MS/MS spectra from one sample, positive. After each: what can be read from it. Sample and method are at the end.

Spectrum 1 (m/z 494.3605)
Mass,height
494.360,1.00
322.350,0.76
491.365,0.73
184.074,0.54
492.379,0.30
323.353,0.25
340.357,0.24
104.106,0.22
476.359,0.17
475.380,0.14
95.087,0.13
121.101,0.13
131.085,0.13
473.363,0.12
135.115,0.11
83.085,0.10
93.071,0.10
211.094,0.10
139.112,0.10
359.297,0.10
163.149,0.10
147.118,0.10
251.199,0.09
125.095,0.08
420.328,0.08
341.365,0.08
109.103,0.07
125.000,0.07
The ion is C25H53NO6P+. A better scan would help confirm this. Observed at 589 s.

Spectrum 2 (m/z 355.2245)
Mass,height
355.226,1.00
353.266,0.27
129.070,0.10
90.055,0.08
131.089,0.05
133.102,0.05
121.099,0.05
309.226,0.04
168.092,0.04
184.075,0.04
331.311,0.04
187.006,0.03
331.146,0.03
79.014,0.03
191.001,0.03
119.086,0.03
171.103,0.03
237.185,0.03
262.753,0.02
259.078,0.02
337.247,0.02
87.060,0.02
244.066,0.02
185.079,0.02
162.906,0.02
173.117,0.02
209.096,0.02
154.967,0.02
Ion formula probably C21H32NaO3+. A better scan would help confirm this. Observed at 590 s.

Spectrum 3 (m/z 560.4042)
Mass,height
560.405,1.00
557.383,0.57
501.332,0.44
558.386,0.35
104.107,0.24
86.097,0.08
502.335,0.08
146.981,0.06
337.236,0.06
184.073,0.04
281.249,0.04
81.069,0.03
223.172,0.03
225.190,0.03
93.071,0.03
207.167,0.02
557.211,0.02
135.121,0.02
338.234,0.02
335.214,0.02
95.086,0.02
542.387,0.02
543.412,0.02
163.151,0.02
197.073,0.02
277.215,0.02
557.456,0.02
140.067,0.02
Ion formula probably C28H60NNaO6P+. Another ion of the same compound would help confirm this. Observed at 600 s.

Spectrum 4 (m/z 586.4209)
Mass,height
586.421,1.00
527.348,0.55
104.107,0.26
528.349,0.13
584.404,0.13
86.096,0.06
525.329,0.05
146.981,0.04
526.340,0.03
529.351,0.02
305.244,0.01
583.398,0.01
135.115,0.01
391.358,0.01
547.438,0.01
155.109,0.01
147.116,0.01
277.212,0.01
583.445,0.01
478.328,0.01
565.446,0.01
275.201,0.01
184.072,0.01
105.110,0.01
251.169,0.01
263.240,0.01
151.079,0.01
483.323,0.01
Likely the lipid LPC O-22:1 (C30H62NO6P, [M+Na]+). Observed at 605 s.
Fragment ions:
586.421 = precursor
527.348 = C27H53NaO6P+ (C3H9N lost)
146.981 = C2H5NaO4P+
104.107 = C5H14NO+
86.096 = C5H12N+

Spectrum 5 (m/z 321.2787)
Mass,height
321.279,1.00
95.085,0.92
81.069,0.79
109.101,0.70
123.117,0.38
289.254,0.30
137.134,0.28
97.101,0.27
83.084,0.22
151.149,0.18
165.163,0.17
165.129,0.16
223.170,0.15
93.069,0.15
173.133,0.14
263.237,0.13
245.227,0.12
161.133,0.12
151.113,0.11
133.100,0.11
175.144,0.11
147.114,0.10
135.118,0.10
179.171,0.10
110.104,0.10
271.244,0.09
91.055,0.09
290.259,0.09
C21H37O2+; most likely C21H36O2 as [M+H]+. No structure assigned. Class: Fatty Acyls. Observed at 608 s.
Fragment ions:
321.279 = precursor
263.237 = C18H31O+ (C3H6O lost)
245.227 = C18H29+ (C3H8O2 lost)
223.170 = C14H23O2+ (C7H14 lost)
173.133 = C13H17+
161.133 = C12H17+
151.149 = C11H19+
151.113 = C10H15O+
123.117 = C9H15+
109.101 = C8H13+
97.101 = C7H13+
95.085 = C7H11+
81.069 = C6H9+

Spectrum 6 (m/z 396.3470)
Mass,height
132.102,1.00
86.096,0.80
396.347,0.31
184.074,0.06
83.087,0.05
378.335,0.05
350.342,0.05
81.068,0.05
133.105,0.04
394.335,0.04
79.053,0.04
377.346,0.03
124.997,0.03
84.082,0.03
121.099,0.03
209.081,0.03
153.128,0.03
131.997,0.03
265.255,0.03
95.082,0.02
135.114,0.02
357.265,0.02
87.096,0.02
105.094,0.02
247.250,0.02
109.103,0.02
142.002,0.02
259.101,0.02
Likely the lipid FA 18:1 amide of leucine (C24H45NO3, [M+H]+). A better scan would help confirm this. Observed at 640 s.
Fragment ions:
396.347 = precursor
350.342 = C23H44NO+ (CH2O2 lost)
132.102 = C6H14NO2+
86.096 = C5H12N+

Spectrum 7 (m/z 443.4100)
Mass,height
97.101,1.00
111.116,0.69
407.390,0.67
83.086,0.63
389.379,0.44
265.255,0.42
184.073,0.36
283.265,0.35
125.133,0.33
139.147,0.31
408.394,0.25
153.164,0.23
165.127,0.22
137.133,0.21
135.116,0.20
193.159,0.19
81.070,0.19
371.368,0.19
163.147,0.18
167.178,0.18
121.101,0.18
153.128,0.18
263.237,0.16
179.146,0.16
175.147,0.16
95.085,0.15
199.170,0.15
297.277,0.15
Tentative formulas, best first: C27H55O4+ (69% of fragment height). Top candidate: [M+H]+ of C27H54O4. Under C27H55O4+: fragments: 407.390 C27H51O2+, 389.379 C27H49O+, 371.368 C27H47+, 199.170 C12H23O2+, 193.159 C13H21O+, 165.127 C11H17O+, 153.164 C11H21+, 153.128 C10H17O+, 137.133 C10H17+, 135.116 C10H15+, 125.133 C9H17+, 121.101 C9H13+, 111.116 C8H15+, 97.101 C7H13+, 95.085 C7H11+, 83.086 C6H11+, 81.070 C6H9+. Mass differences fit 2 H2O to 407.390, 3 H2O to 389.379. Observed at 680 s.

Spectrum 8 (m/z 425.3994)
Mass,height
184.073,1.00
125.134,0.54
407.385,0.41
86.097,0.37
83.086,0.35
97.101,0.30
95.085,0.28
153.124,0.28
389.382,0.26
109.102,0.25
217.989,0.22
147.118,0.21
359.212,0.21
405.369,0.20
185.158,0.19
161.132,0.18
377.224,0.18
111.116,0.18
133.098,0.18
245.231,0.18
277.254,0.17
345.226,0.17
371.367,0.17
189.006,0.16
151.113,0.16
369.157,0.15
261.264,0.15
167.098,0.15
Mass differences fit 3 H2O to 371.367. Low-mass fragments fit 161.132 C12H17+, 97.101 C7H13+, 95.085 C7H11+. Observed at 681 s.

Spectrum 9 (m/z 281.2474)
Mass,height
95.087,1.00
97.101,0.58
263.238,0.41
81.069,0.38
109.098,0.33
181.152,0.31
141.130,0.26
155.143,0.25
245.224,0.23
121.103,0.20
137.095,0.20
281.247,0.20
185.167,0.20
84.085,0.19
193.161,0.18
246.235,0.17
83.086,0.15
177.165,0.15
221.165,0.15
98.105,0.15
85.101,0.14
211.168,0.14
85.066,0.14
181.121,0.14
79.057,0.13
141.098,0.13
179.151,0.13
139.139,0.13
The ion is C18H33O2+. Observed at 747 s.

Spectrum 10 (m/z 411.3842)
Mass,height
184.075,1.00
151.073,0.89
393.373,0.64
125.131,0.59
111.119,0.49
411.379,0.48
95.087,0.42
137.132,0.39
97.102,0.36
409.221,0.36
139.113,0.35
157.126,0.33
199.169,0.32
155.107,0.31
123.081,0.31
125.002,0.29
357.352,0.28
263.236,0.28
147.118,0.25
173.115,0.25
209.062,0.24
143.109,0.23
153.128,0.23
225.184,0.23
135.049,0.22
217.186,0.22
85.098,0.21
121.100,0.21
Mass differences fit H2O to 393.373, 3 H2O to 357.352. Low-mass fragments fit 155.107 C9H15O2+, 123.081 C8H11O+. Observed at 757 s.

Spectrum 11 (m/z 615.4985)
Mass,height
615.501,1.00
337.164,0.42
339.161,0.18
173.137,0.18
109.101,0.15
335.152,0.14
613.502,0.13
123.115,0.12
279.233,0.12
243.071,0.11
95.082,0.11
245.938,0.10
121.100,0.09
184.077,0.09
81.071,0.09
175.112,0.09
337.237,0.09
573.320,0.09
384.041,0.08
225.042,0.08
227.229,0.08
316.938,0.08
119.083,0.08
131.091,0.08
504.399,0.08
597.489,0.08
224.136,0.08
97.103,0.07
Ion formula probably C39H67O5+. Much of the strong signal is not assigned to this ion. Observed at 767 s.

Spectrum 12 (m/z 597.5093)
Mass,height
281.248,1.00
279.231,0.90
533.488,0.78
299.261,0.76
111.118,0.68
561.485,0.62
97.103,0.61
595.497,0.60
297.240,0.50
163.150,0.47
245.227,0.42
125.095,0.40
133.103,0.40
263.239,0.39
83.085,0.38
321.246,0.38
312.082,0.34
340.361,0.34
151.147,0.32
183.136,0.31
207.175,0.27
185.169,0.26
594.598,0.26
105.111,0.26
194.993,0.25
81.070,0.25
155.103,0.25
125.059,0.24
Ion formula probably C36H69O6+. Observed at 774 s.

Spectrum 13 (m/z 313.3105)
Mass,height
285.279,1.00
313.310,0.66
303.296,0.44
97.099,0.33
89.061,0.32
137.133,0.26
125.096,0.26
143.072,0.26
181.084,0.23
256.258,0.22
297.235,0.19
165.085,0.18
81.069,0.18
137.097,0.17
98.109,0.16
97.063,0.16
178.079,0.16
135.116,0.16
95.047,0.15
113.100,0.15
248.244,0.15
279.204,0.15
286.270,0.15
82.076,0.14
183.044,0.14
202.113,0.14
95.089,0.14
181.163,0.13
Ion formula probably C20H41O2+. Much of the strong signal is not assigned to this ion. Observed at 785 s.

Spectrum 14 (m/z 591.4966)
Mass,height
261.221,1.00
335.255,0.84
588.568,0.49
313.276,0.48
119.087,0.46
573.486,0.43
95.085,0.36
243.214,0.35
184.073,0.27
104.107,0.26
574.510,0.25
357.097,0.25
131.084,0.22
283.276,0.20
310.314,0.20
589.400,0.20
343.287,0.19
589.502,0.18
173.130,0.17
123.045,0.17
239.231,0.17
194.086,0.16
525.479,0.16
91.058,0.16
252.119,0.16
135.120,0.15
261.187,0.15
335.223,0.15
Mass differences fit H2O to 573.486. Low-mass fragments fit 104.107 C5H14NO+. Possible markers: 104.107 (choline). Observed at 789 s.

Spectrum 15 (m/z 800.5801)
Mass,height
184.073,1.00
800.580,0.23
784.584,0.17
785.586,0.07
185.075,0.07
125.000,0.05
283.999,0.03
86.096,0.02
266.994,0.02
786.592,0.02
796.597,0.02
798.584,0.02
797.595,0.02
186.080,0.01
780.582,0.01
Ion formula probably C44H83NO9P+. Observed at 792 s.
Fragment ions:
800.580 = precursor
184.073 = C5H15NO4P+
125.000 = C2H6O4P+

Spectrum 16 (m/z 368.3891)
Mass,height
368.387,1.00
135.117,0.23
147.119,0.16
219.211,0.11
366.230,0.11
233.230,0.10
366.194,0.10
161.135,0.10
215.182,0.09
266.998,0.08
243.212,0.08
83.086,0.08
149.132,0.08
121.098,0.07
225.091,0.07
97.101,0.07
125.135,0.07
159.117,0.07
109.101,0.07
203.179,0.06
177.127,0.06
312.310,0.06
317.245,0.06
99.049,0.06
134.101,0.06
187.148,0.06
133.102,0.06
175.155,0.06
Ion formula probably C24H50NO+. This spectrum alone may not be enough to confirm it. Observed at 801 s.

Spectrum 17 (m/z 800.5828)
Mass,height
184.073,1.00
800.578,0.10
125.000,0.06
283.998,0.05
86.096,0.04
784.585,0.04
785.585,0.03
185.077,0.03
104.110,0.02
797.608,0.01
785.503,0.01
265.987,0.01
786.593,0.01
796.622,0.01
Ion formula probably C44H83NO9P+. Observed at 827 s.
Fragment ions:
800.578 = precursor
184.073 = C5H15NO4P+
125.000 = C2H6O4P+

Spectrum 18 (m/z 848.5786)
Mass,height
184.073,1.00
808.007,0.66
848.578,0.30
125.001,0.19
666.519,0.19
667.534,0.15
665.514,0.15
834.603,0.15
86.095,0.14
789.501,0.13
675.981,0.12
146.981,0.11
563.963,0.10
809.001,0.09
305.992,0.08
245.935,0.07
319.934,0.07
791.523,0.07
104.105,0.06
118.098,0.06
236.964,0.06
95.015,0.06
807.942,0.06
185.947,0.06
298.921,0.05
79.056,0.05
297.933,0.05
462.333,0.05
Ion formula probably C48H83NO9P+. A better scan would help confirm this. Observed at 845 s.
Fragment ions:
848.578 = precursor
791.523 = C45H76O9P+ (C3H7N lost)
667.534 = C46H69NO2+•
184.073 = C5H15NO4P+
125.001 = C2H6O4P+

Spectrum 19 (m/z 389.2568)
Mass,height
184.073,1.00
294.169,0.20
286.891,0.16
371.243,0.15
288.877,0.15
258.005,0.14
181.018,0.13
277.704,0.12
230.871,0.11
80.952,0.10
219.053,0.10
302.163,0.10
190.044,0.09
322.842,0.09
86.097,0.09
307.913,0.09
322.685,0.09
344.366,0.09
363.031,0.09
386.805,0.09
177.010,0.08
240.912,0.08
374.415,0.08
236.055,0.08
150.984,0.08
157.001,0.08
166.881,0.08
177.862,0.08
Low-mass fragments fit 86.097 C5H12N+. Observed at 881 s.

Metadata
Organism or sample type: Homo sapiens
Acquired on: maXis 4G
Preparation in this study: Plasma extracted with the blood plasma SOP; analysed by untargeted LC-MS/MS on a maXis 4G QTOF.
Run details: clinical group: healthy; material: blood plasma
Title: Nobel twin study blood plasma
Accession: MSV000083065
